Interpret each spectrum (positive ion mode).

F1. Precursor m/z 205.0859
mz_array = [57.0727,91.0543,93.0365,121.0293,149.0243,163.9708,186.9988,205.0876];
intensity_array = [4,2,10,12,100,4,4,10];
[M+H-H2O]+ of C12H14O4; probably Monobutyl phthalate, CCCCOC(=O)c1ccccc1C(=O)O or a near isomer. Likely class: Benzene and substituted derivatives. Confidence 0.81. RT = 64 s.
Assigned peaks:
- 121.0293 C7H5O2+ (loss of C5H8O)
- 149.0243 C8H5O3+ (loss of C4H8)
- 205.0876 C12H13O3+ (precursor)
Structure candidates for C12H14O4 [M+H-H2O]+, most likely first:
- 0.39 Monobutyl phthalate, CCCCOC(=O)c1ccccc1C(=O)O
- 0.61 something else

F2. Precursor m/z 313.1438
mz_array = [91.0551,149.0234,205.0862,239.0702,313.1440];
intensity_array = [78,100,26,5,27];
[M+H]+ of C19H20O4; probably Benzyl butyl phthalate, CCCCOC(=O)c1ccccc1C(=O)OCc1ccccc1 or a near isomer. Likely class: Benzene and substituted derivatives. Confidence 0.81. RT = 64 s.
Assigned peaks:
- 91.0551 C7H7+
- 149.0234 C8H5O3+
- 205.0862 C12H13O3+
- 239.0702 C15H11O3+ (loss of C4H10O)
- 313.1440 C19H21O4+ (precursor)
Structure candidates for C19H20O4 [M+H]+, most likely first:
- 0.45 Benzyl butyl phthalate, CCCCOC(=O)c1ccccc1C(=O)OCc1ccccc1
- 0.55 something else

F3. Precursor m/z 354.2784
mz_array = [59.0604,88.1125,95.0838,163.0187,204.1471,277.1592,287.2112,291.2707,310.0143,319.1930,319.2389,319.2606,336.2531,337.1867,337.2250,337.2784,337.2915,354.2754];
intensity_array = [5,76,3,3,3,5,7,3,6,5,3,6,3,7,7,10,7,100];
Fragments with one fitting formula: 88.1125 C5H14N+, 59.0604 C2H7N2+. Ranked ion formulas (unconfirmed): C24H36NO+, score 0.49. RT = 67 s

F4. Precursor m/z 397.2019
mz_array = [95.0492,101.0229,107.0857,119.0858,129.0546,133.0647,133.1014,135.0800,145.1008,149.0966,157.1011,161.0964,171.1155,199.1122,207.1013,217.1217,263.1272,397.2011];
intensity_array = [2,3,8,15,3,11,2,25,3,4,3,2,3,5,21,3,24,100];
Best ion formula, uncertain: C24H29O5+. Confidence 0.58. RT = 69 s.
Assigned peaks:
- 95.0492 C6H7O+
- 101.0229 C4H5O3+
- 107.0857 C8H11+
- 119.0858 C9H11+
- 129.0546 C6H9O3+
- 133.0647 C9H9O+
- 133.1014 C10H13+
- 135.0800 C9H11O+
- 145.1008 C11H13+
- 149.0966 C10H13O+
- 157.1011 C12H13+
- 161.0964 C11H13O+
- 199.1122 C14H15O+
- 207.1013 C12H15O3+
- 217.1217 C14H17O2+
- 263.1272 C15H19O4+
- 397.2011 C24H29O5+ (precursor)
Structure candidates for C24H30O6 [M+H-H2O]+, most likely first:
- 0.10 Dimethyldibenzylidene sorbitol, Cc1ccc(C2OC3COC(c4ccc(C)c(C)c4)OC3C(C(O)CO)O2)cc1C
- 0.03 Cc1cc(C)cc(C2OC3COC(c4cc(C)cc(C)c4)OC3C(C(O)CO)O2)c1
- 0.87 something else

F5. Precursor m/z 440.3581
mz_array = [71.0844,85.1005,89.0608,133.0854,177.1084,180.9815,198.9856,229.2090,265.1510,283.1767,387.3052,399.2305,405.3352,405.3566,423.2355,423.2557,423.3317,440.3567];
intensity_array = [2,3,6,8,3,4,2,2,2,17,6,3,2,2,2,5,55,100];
Tentatively CCCCCCCCCCOCCOCCOCCOCCOCCOCCO or a related isomer (C22H46O7, [M+NH4]+). Likely class: Organooxygen compounds. A better scan would help confirm this. Confidence 0.57. RT = 69 s.
Assigned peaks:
- 85.1005 C6H13+
- 133.0854 C6H13O3+
- 283.1767 C12H27O7+
- 423.3317 C22H47O7+ (loss of NH3)
- 440.3567 C22H50NO7+ (precursor)
Structure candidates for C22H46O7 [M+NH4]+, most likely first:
- 0.57 CCCCCCCCCCOCCOCCOCCOCCOCCOCCO
- 0.05 CC(C)CCCCCCCOCCOCCOCCOCCOCCOCCO
- 0.03 CCCCCC(CCC)COCCOCCOCCOCCOCCOCCO
- 0.35 something else

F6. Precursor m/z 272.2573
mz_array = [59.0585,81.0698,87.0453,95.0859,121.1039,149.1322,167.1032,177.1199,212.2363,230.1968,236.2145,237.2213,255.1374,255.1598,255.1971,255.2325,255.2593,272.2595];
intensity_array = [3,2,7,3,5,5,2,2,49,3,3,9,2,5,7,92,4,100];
Best ion formula, uncertain: C16H34NO2+. Confidence 0.75. RT = 71 s.
Assigned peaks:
- 149.1322 C11H17+
- 212.2363 C14H30N+ (loss of C2H4O2)
- 237.2213 C16H29O+ (loss of H2O + NH3)
- 255.2325 C16H31O2+ (loss of NH3)
- 272.2595 C16H34NO2+ (precursor)

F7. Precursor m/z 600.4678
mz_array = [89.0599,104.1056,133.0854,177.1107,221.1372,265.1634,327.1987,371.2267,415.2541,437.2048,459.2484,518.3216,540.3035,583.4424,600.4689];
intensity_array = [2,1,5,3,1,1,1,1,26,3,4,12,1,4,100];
Tentatively Polidocanol, CCCCCCCCCCCCOCCOCCOCCOCCOCCOCCOCCOCCOCCO or a related isomer (C30H62O10, [M+NH4]+). Likely class: Organooxygen compounds. Confidence 0.66. RT = 90 s.
Assigned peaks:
- 89.0599 C4H9O2+
- 133.0854 C6H13O3+
- 415.2541 C18H39O10+
- 583.4424 C30H63O10+ (loss of NH3)
- 600.4689 C30H66NO10+ (precursor)
Structure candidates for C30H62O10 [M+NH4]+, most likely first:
- 0.66 Polidocanol, CCCCCCCCCCCCOCCOCCOCCOCCOCCOCCOCCOCCOCCO
- 0.03 CCCCCCCCCCC(C)OCCOCCOCCOCCOCCOCCOCCOCCOCCO (in silico)
- 0.31 something else

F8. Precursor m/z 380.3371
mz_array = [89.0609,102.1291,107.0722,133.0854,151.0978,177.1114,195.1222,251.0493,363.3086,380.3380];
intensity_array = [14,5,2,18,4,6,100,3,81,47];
[M+NH4]+ of C20H42O5; probably 3,6,9,12-Tetraoxatetracosan-1-ol, CCCCCCCCCCCCOCCOCCOCCOCCO or a near isomer. Likely class: Organooxygen compounds. Confidence 0.79. RT = 107 s.
Assigned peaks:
- 195.1222 C8H19O5+
- 363.3086 C20H43O5+ (loss of NH3)
- 380.3380 C20H46NO5+ (precursor)
Structure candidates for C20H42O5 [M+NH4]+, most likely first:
- 0.79 3,6,9,12-Tetraoxatetracosan-1-ol, CCCCCCCCCCCCOCCOCCOCCOCCO
- 0.04 2-[2-[2-[2-(3-methylundecoxy)ethoxy]ethoxy]ethoxy]ethanol, CCCCCCCCC(C)CCOCCOCCOCCOCCO
- 0.17 something else

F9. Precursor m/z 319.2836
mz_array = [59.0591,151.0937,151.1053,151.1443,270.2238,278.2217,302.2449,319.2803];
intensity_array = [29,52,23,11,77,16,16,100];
Composition C18H39O4+; not identified further. A better scan would help confirm this. RT = 110 s

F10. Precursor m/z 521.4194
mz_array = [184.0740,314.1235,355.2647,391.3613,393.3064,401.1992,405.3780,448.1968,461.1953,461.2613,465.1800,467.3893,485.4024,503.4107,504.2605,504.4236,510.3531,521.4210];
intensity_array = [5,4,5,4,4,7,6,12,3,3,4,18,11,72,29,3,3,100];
C32H57O5+; most likely C32H56O5 as [M+H]+. No structure assigned. Confidence 0.75. RT = 124 s.
Assigned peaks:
- 467.3893 C32H51O2+ (loss of 3 H2O)
- 503.4107 C32H55O4+ (loss of H2O)
- 521.4210 C32H57O5+ (precursor)
Structure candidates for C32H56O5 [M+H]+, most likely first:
- 0.30 CCCCCCCCOC(=O)CCC(C)C1CCC2C3C(O)CC4CC(O)CCC4(C)C3CC(O)C12C
- 0.06 CC(C)CCCCCOC(=O)CCC(C)C1CCC2C3C(O)CC4CC(O)CCC4(C)C3CC(O)C12C
- 0.06 CCCCCCC(C)OC(=O)CCC(C)C1CCC2C3C(O)CC4CC(O)CCC4(C)C3CC(O)C12C (in silico)
- 0.58 something else

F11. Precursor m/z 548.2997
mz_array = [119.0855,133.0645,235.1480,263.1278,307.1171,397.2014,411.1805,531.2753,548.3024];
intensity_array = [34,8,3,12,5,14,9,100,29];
C33H42NO6+; most likely C33H38O6 as [M+NH4]+. No structure assigned. Confidence 0.90. RT = 126 s.
Assigned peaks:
- 119.0855 C9H11+
- 133.0645 C9H9O+
- 263.1278 C15H19O4+
- 307.1171 C16H19O6+
- 397.2014 C24H29O5+
- 411.1805 C24H27O6+
- 531.2753 C33H39O6+ (loss of NH3)
- 548.3024 C33H42NO6+ (precursor)

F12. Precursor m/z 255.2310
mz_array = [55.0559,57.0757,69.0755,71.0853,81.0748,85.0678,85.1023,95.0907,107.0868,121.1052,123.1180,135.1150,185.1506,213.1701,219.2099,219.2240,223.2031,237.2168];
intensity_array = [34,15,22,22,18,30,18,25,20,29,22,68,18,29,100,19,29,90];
Precursor loses 2 H2O to 219.2099. Fragments with one fitting formula: 71.0853 C5H11+. RT = 127 s

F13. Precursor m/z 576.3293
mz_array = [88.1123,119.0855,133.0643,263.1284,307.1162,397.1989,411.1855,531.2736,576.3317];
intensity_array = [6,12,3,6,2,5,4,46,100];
Precursor loses C2H7N to 531.2736. Fragments with one fitting formula: 119.0855 C9H11+, 88.1123 C5H14N+. RT = 129 s

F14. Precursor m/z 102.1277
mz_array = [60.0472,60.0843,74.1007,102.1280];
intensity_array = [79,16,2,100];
Best ion formula, uncertain: C6H16N+. RT = 130 s

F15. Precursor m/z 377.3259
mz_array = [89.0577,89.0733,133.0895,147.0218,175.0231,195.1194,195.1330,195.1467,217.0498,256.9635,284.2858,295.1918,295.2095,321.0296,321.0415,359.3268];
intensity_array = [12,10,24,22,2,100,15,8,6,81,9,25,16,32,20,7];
Best ion formula, uncertain: C21H45O5+. A better scan would help confirm this. RT = 130 s

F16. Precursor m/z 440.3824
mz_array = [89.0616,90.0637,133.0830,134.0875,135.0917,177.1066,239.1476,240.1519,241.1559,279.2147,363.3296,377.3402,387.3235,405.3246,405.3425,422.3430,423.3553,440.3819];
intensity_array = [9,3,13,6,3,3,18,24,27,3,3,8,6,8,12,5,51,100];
Precursor loses NH3 to 423.3553. Fragments with one fitting formula: 135.0917 C8H11N2+. RT = 131 s

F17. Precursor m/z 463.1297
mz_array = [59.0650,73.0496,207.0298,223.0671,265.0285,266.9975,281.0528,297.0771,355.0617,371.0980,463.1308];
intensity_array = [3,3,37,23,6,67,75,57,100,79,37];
Likely siloxane background ion. Confidence 0.95. RT = 131 s

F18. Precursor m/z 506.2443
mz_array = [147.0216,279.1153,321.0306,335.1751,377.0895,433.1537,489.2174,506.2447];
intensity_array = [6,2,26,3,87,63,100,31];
C23H42NO7P2+; most likely C23H38O7P2 as [M+NH4]+. No structure assigned. Confidence 0.81. RT = 131 s.
Assigned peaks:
- 147.0216 C5H8O3P+
- 321.0306 C11H15O7P2+
- 377.0895 C15H23O7P2+
- 433.1537 C19H31O7P2+ (loss of C4H11N)
- 489.2174 C23H39O7P2+ (loss of NH3)
- 506.2447 C23H42NO7P2+ (precursor)
Structure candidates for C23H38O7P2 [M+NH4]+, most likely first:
- 0.18 CC(C)(C)c1cc(C(C)(C)C)c(OP2OCC3(CO2)COP(=O)(O)OC3)c(C(C)(C)C)c1 (in silico)
- 0.82 something else

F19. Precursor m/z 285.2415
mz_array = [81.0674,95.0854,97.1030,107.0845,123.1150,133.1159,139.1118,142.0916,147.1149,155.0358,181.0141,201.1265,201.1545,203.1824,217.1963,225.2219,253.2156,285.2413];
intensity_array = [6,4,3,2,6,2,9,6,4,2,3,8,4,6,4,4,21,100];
C17H33O3+; most likely C17H32O3 as [M+H]+. No structure assigned. RT = 132 s

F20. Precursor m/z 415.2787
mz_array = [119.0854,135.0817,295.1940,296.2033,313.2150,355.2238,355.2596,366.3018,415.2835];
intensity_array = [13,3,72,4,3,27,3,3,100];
Fragments with one fitting formula: 119.0854 C9H11+. Ranked ion formulas (unconfirmed): C21H39N2O6+, score 0.09. RT = 133 s

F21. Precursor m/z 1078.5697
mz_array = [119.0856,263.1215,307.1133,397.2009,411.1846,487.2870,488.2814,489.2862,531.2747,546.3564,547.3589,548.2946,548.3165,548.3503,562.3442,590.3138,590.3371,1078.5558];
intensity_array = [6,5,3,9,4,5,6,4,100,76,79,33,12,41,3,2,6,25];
Best ion formula, uncertain: C66H80NO12+. Another ion of the same compound would help confirm this. Some main peaks are unassigned, so the spectrum may be mixed. RT = 134 s

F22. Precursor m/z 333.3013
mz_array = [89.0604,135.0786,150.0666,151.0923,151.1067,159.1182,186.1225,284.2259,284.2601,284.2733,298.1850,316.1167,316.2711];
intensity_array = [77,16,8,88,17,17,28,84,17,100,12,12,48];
Best ion formula, uncertain: C19H41O4+. Another ion of the same compound would help confirm this. RT = 135 s

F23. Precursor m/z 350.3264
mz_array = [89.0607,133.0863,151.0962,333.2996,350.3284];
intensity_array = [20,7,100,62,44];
Tentatively 2-[2-(2-tridecoxyethoxy)ethoxy]ethanol, CCCCCCCCCCCCCOCCOCCOCCO or a related isomer (C19H40O4, [M+NH4]+). Likely class: Organooxygen compounds. Confidence 0.51. RT = 135 s.
Assigned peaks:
- 151.0962 C6H15O4+
- 333.2996 C19H41O4+ (loss of NH3)
- 350.3284 C19H44NO4+ (precursor)
Structure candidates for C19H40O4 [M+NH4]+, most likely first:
- 0.51 2-[2-(2-tridecoxyethoxy)ethoxy]ethanol, CCCCCCCCCCCCCOCCOCCOCCO
- 0.49 something else

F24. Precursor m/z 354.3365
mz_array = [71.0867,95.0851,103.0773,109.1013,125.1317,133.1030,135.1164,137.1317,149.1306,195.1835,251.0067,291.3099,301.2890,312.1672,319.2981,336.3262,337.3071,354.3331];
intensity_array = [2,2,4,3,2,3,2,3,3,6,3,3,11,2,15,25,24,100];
Precursor loses H2O to 336.3262, H2O + NH3 to 319.2981. Fragments with one fitting formula: 137.1317 C10H17+, 135.1164 C10H15+, 125.1317 C9H17+, 109.1013 C8H13+, 95.0851 C7H11+. RT = 150 s

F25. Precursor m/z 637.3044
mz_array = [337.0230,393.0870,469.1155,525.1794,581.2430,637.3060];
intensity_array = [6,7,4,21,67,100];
Best ion formula, uncertain: C33H51O8P2+. Another ion of the same compound would help confirm this. Confidence 0.76. RT = 152 s.
Assigned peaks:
- 337.0230 C11H15O8P2+
- 393.0870 C15H23O8P2+
- 469.1155 C21H27O8P2+
- 525.1794 C25H35O8P2+
- 581.2430 C29H43O8P2+ (loss of C4H8)
- 637.3060 C33H51O8P2+ (precursor)

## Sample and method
Method: positive mode QTOF lipidomics
Run type: pooled QC
Study: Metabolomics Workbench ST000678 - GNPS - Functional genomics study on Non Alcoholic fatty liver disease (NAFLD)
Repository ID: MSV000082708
